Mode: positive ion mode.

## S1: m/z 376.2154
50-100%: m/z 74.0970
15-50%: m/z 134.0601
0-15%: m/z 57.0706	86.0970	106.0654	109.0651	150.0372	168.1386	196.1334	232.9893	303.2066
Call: Tentative formulas, best first: C18H34NO5S+ (74% of fragment height). If right, neutral C18H33NO5S, [M+H]+. Assuming C18H34NO5S+: main product ions: 196.1334 C11H18NO2+, 150.0372 C8H8NS+, 134.0601 C8H8NO+, 86.0970 C5H12N+, 74.0970 C4H12N+, 57.0706 C4H9+. RT = 421 s

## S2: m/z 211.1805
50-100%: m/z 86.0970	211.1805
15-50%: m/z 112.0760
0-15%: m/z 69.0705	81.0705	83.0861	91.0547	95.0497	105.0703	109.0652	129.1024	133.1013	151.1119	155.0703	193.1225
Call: Likely N-cyclohexylpiperidine-1-carboxamide, O=C(NC1CCCCC1)N1CCCCC1 (C12H22N2O, [M+H]+). RT = 422 s.
Peak formulas, by exact mass: 69.0705: C5H9+ (loss of C7H14N2O) | 83.0861: C6H11+ (*C1CCCCC1) | 86.0970: C5H12N+ (*N1CCCCC1) | 95.0497: C6H7O+ (loss of C6H16N2) | 112.0760: C6H10NO+ (*C(=O)N1CCCCC1) | 129.1024: C6H13N2O+ (*NC(=O)N1CCCCC1) | 133.1013: C10H13+ (loss of C2H10N2O) | 151.1119: C10H15O+ (loss of C2H8N2) | 211.1805: C12H23N2O+ (precursor)
Candidates for C12H22N2O [M+H]+, with the chance of each: N-cyclohexylpiperidine-1-carboxamide, O=C(NC1CCCCC1)N1CCCCC1 0.71 | something else 0.29

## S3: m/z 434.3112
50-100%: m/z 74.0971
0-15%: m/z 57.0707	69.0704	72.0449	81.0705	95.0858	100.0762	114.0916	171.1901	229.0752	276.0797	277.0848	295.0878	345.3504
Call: Best ion formula, uncertain: C22H44NO7+. RT = 436 s.
Peak formulas, by exact mass: 57.0707: C4H9+ | 74.0971: C4H12N+ | 81.0705: C6H9+

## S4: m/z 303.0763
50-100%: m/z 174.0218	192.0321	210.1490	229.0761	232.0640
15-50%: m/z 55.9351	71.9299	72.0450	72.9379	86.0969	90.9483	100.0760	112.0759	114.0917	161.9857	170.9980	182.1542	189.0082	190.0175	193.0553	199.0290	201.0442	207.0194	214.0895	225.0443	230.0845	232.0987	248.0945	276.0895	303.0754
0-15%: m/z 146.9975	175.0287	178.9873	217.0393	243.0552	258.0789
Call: Mass differences fit C2H4O2 to 243.0552, C2H2O3 to 229.0761. By mass alone: 114.0917 C6H12NO+, 112.0759 C6H10NO+, 100.0760 C5H10NO+, 86.0969 C5H12N+, 72.0450 C3H6NO+. Commonly read as 86.0969 (leucine or isoleucine immonium), though other structures fit. RT = 436 s

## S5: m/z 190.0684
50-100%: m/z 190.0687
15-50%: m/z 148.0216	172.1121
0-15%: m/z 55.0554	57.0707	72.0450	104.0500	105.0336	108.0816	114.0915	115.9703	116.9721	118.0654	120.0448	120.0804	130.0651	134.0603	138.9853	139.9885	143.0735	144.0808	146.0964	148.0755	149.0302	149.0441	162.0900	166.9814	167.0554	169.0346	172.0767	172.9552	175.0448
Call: Best ion formula, uncertain: C11H12NS+. The call may need more than this one scan. RT = 438 s

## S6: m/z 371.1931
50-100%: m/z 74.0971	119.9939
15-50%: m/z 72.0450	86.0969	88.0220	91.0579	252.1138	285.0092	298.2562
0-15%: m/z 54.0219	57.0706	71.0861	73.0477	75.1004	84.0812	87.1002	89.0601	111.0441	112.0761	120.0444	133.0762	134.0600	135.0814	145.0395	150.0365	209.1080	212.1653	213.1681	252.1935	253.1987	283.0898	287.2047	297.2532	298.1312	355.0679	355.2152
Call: By mass alone: 86.0969 C5H12N+, 74.0971 C4H12N+, 72.0450 C3H6NO+. Commonly read as 86.0969 (leucine or isoleucine immonium), though other structures fit. Tentative formulas, best first: C17H31N4OS2+ (51% of fragment height). RT = 438 s

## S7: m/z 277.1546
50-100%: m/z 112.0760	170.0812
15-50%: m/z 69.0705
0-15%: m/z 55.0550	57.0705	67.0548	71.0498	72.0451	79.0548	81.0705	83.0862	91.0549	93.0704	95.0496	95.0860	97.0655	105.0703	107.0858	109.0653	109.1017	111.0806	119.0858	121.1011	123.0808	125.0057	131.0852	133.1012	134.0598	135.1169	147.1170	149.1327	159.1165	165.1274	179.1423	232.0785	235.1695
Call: Tentative formulas, best first: C15H21N2O3+ (77% of fragment height). If right, neutral C15H20N2O3, [M+H]+. Assuming C15H21N2O3+: main product ions: 170.0812 C8H12NO3+, 165.1274 C11H17O+, 134.0598 C8H8NO+, 133.1012 C10H13+, 121.1011 C9H13+, 119.0858 C9H11+, 112.0760 C6H10NO+, 107.0858 C8H11+, 95.0860 C7H11+, 95.0496 C6H7O+, 93.0704 C7H9+, 81.0705 C6H9+, 79.0548 C6H7+, 69.0705 C5H9+, 67.0548 C5H7+, 57.0705 C4H9+, 55.0550 C4H7+. RT = 439 s

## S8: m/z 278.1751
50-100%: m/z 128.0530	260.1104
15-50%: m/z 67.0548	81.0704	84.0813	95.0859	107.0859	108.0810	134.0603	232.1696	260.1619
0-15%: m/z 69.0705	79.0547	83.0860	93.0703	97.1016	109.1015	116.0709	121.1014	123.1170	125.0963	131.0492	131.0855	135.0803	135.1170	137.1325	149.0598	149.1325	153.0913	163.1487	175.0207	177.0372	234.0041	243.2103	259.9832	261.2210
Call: Likely formula C16H23NO3 ([M+H]+, ion C16H24NO3+). RT = 442 s.
Peak formulas, by exact mass: 67.0548: C5H7+ | 69.0705: C5H9+ | 79.0547: C6H7+ (loss of C10H17NO3) | 81.0704: C6H9+ (loss of C10H15NO3) | 83.0860: C6H11+ (loss of C10H13NO3) | 84.0813: C5H10N+ (loss of C11H14O3) | 93.0703: C7H9+ (loss of C9H15NO3) | 95.0859: C7H11+ (loss of C9H13NO3) | 97.1016: C7H13+ (loss of C9H11NO3) | 107.0859: C8H11+ (loss of C8H13NO3) | 108.0810: C7H10N+ (loss of C9H14O3) | 109.1015: C8H13+ (loss of C8H11NO3) | 116.0709: C5H10NO2+ (loss of C11H14O) | 121.1014: C9H13+ (loss of C7H11NO3) | 123.1170: C9H15+ (loss of C7H9NO3) | 125.0963: C8H13O+ (loss of C8H11NO2) | 131.0492: C9H7O+ (loss of C7H17NO2) | 131.0855: C10H11+ (loss of C6H13NO3) | 134.0603: C8H8NO+ (loss of C8H16O2) | 135.0803: C9H11O+ (loss of C7H13NO2) | 135.1170: C10H15+ (loss of C6H9NO3) | 137.1325: C10H17+ (loss of C6H7NO3) | 149.0598: C9H9O2+ (loss of C7H15NO) | 149.1325: C11H17+ (loss of C5H7NO3) | 153.0913: C9H13O2+ (loss of C7H11NO) | 163.1487: C12H19+ (loss of C4H5NO3) | 232.1696: C15H22NO+ (loss of CH2O2)

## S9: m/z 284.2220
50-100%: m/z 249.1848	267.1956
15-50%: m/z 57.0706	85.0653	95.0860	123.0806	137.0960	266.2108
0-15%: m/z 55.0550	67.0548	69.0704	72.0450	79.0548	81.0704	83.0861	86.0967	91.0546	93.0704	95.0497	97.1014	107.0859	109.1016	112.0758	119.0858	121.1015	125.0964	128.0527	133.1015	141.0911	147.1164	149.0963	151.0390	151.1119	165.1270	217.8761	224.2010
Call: Tentatively 5-Butyl-2-furanoctanoic acid, CCCCc1ccc(CCCCCCCC(=O)O)o1 or a related isomer (C16H26O3, [M+NH4]+). RT = 443 s.
Peak formulas, by exact mass: 55.0550: C4H7+ | 57.0706: C4H9+ | 67.0548: C5H7+ | 69.0704: C5H9+ | 79.0548: C6H7+ | 81.0704: C6H9+ | 83.0861: C6H11+ | 85.0653: C5H9O+ (loss of C11H21NO2) | 91.0546: C7H7+ (loss of C9H23NO3) | 93.0704: C7H9+ (loss of C9H21NO3) | 95.0497: C6H7O+ (loss of C10H23NO2) | 95.0860: C7H11+ (loss of C9H19NO3) | 97.1014: C7H13+ (loss of C9H17NO3) | 107.0859: C8H11+ (loss of C8H19NO3) | 109.1016: C8H13+ (loss of C8H17NO3) | 119.0858: C9H11+ (loss of C7H19NO3) | 121.1015: C9H13+ (loss of C7H17NO3) | 123.0806: C8H11O+ (loss of C8H19NO2) | 125.0964: C8H13O+ (loss of C8H17NO2) | 133.1015: C10H13+ (loss of C6H17NO3) | 137.0960: C9H13O+ (loss of C7H17NO2) | 141.0911: C8H13O2+ (loss of C8H17NO) | 147.1164: C11H15+ (loss of C5H15NO3) | 149.0963: C10H13O+ (loss of C6H17NO2) | 151.1119: C10H15O+ (loss of C6H15NO2) | 165.1270: C11H17O+ (loss of C5H13NO2) | 224.2010: C14H26NO+ (loss of C2H4O2) | 249.1848: C16H25O2+ (loss of H2O + NH3) | 267.1956: C16H27O3+ (loss of NH3)
Candidates for C16H26O3 [M+NH4]+, with the chance of each: 5-Butyl-2-furanoctanoic acid, CCCCc1ccc(CCCCCCCC(=O)O)o1 0.25 | 5-Pentyl-2-furanheptanoic acid, CCCCCc1ccc(CCCCCCC(=O)O)o1 0.06 | 3,4-Dimethyl-5-propyl-2-furanheptanoic acid, CCCc1oc(CCCCCCC(=O)O)c(C)c1C 0.04 | something else 0.65

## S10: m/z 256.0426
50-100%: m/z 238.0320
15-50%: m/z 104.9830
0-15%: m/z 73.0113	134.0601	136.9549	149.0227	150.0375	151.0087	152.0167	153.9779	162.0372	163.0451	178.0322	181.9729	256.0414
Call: Mass differences fit H2O to 238.0320. RT = 444 s

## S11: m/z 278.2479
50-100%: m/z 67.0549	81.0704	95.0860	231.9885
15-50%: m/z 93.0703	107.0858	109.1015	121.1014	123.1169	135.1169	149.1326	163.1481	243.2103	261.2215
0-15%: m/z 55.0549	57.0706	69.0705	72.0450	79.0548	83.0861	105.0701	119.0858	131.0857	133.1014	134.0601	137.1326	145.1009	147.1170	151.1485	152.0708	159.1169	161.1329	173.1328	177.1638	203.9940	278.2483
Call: The ion is C18H32NO+. RT = 449 s.
Peak formulas, by exact mass: 55.0549: C4H7+ | 57.0706: C4H9+ | 67.0549: C5H7+ | 69.0705: C5H9+ | 72.0450: C3H6NO+ | 79.0548: C6H7+ (loss of C12H25NO) | 81.0704: C6H9+ (loss of C12H23NO) | 83.0861: C6H11+ (loss of C12H21NO) | 93.0703: C7H9+ (loss of C11H23NO) | 95.0860: C7H11+ (loss of C11H21NO) | 105.0701: C8H9+ (loss of C10H23NO) | 107.0858: C8H11+ (loss of C10H21NO) | 109.1015: C8H13+ (loss of C10H19NO) | 119.0858: C9H11+ (loss of C9H21NO) | 121.1014: C9H13+ (loss of C9H19NO) | 123.1169: C9H15+ (loss of C9H17NO) | 131.0857: C10H11+ (loss of C8H21NO) | 133.1014: C10H13+ (loss of C8H19NO) | 135.1169: C10H15+ (loss of C8H17NO) | 137.1326: C10H17+ (loss of C8H15NO) | 145.1009: C11H13+ (loss of C7H19NO) | 147.1170: C11H15+ (loss of C7H17NO) | 149.1326: C11H17+ (loss of C7H15NO) | 151.1485: C11H19+ (loss of C7H13NO) | 161.1329: C12H17+ (loss of C6H15NO) | 163.1481: C12H19+ (loss of C6H13NO) | 177.1638: C13H21+ (loss of C5H11NO) | 261.2215: C18H29O+ (loss of NH3) | 278.2483: C18H32NO+ (precursor)

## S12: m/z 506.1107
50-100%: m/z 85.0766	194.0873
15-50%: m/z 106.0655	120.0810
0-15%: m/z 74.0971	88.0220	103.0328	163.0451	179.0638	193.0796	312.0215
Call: By mass alone: 120.0810 C8H10N+, 106.0655 C7H8N+, 85.0766 C4H9N2+, 74.0971 C4H12N+. Commonly read as 120.0810 (phenylalanine immonium), though other structures fit. RT = 452 s

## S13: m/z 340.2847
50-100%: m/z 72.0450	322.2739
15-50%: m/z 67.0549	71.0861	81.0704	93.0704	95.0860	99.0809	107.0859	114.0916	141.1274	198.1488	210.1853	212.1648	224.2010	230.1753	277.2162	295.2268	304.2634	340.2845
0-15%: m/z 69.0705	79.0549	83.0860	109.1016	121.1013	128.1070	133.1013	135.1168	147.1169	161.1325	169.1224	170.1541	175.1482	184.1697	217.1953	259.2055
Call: The ion is C20H38NO3+. RT = 457 s.
Peak formulas, by exact mass: 67.0549: C5H7+ | 69.0705: C5H9+ | 71.0861: C5H11+ | 72.0450: C3H6NO+ | 79.0549: C6H7+ | 81.0704: C6H9+ | 83.0860: C6H11+ | 93.0704: C7H9+ | 95.0860: C7H11+ | 99.0809: C6H11O+ | 107.0859: C8H11+ | 109.1016: C8H13+ | 114.0916: C6H12NO+ | 121.1013: C9H13+ | 128.1070: C7H14NO+ | 133.1013: C10H13+ | 135.1168: C10H15+ | 141.1274: C9H17O+ (loss of C11H21NO2) | 147.1169: C11H15+ (loss of C9H23NO3) | 161.1325: C12H17+ (loss of C8H21NO3) | 169.1224: C10H17O2+ (loss of C10H21NO) | 170.1541: C10H20NO+ (loss of C10H18O2) | 175.1482: C13H19+ (loss of C7H19NO3) | 184.1697: C11H22NO+ (loss of C9H16O2) | 198.1488: C11H20NO2+ (loss of C9H18O) | 210.1853: C13H24NO+ (loss of C7H14O2) | 212.1648: C12H22NO2+ (loss of C8H16O) | 224.2010: C14H26NO+ (loss of C6H12O2) | 230.1753: C12H24NO3+ (loss of C8H14) | 259.2055: C18H27O+ (loss of C2H11NO2) | 277.2162: C18H29O2+ (loss of C2H9NO) | 295.2268: C18H31O3+ (loss of C2H7N) | 304.2634: C20H34NO+ (loss of 2 H2O) | 340.2845: C20H38NO3+ (precursor)

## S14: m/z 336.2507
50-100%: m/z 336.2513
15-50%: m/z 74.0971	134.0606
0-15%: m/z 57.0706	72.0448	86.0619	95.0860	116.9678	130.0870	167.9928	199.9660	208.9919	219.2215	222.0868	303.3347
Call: By mass alone: 130.0870 C6H12NO2+, 95.0860 C7H11+, 74.0971 C4H12N+, 72.0448 C3H6NO+. RT = 458 s

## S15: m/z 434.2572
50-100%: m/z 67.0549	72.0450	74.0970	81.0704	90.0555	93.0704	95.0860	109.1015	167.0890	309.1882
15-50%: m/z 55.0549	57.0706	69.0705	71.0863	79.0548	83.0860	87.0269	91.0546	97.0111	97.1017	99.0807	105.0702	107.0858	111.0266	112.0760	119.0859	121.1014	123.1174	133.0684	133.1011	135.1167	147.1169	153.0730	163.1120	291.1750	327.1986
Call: Best ion formula, uncertain: C21H40NO6S+. RT = 461 s.
Peak formulas, by exact mass: 55.0549: C4H7+ | 57.0706: C4H9+ | 67.0549: C5H7+ | 69.0705: C5H9+ | 71.0863: C5H11+ | 72.0450: C3H6NO+ | 74.0970: C4H12N+ | 79.0548: C6H7+ | 81.0704: C6H9+ | 83.0860: C6H11+ | 87.0269: C4H7S+ | 90.0555: C3H8NO2+ | 91.0546: C7H7+ | 93.0704: C7H9+ | 95.0860: C7H11+ | 97.0111: C5H5S+ | 97.1017: C7H13+ | 99.0807: C6H11O+ | 105.0702: C8H9+ | 107.0858: C8H11+ | 109.1015: C8H13+ | 111.0266: C6H7S+ | 112.0760: C6H10NO+ | 119.0859: C9H11+ | 121.1014: C9H13+ | 123.1174: C9H15+ | 133.0684: C6H13OS+ | 133.1011: C10H13+ | 135.1167: C10H15+ | 147.1169: C11H15+ | 153.0730: C9H13S+ | 163.1120: C11H15O+ | 167.0890: C10H15S+ | 309.1882: C18H29O2S+ (loss of C3H11NO4)

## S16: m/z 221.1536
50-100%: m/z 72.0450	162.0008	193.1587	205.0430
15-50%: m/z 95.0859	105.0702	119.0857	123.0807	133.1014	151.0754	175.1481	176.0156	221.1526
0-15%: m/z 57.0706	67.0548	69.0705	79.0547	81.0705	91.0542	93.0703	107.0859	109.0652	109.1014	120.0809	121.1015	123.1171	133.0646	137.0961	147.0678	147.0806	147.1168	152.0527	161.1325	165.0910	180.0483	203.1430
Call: The ion is C14H21O2+. RT = 461 s.
Peak formulas, by exact mass: 57.0706: C4H9+ (loss of C10H12O2) | 67.0548: C5H7+ (loss of C9H14O2) | 69.0705: C5H9+ (loss of C9H12O2) | 79.0547: C6H7+ (loss of C8H14O2) | 81.0705: C6H9+ (loss of C8H12O2) | 91.0542: C7H7+ (loss of C7H14O2) | 93.0703: C7H9+ (loss of C7H12O2) | 95.0859: C7H11+ (loss of C7H10O2) | 105.0702: C8H9+ (loss of C6H12O2) | 107.0859: C8H11+ (loss of C6H10O2) | 109.0652: C7H9O+ (loss of C7H12O) | 109.1014: C8H13+ (loss of C6H8O2) | 119.0857: C9H11+ (loss of C5H10O2) | 121.1015: C9H13+ (loss of C5H8O2) | 123.0807: C8H11O+ (loss of C6H10O) | 123.1171: C9H15+ (loss of C5H6O2) | 133.0646: C9H9O+ (loss of C5H12O) | 133.1014: C10H13+ (loss of C4H8O2) | 137.0961: C9H13O+ (loss of C5H8O) | 147.0806: C10H11O+ (loss of C4H10O) | 147.1168: C11H15+ (loss of C3H6O2) | 151.0754: C9H11O2+ (loss of C5H10) | 161.1325: C12H17+ (loss of C2H4O2) | 165.0910: C10H13O2+ (loss of C4H8) | 175.1481: C13H19+ (loss of CH2O2) | 193.1587: C13H21O+ (loss of CO) | 203.1430: C14H19O+ (loss of H2O) | 221.1526: C14H21O2+ (precursor)
Candidates for C14H20O2 [M+H]+, with the chance of each: Oblongolide, CC1CCC2C(C=CC3COC(=O)C32C)C1 0.05 | something else 0.95

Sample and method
Instrument: Q Exactive HF
Preparation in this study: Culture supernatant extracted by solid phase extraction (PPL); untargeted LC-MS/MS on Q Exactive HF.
Sample metadata: material: culture supernatant; extract: solid phase extraction (PPL)
Project: Iron Oxidizing Bacteria Exo-Metabolomics
MassIVE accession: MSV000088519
